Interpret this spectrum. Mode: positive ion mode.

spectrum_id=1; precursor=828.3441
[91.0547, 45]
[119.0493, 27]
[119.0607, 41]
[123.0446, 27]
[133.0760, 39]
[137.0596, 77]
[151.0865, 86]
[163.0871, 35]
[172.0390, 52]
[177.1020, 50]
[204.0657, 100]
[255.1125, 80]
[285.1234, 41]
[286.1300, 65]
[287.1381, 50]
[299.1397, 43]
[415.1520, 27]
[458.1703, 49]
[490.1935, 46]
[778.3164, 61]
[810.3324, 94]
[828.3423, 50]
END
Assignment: By mass alone: 151.0865 C8H11N2O+, 133.0760 C8H9N2+, 123.0446 C7H7O2+, 119.0607 C7H7N2+, 91.0547 C7H7+. No confident formula. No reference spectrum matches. CE 27.5.

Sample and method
Source given for the study: Marchantia polymorpha
Mass spectrometer: Q Exactive
Title: Reference metabolome of Marchantia polymorpha, several tissues, redundant spectra removed
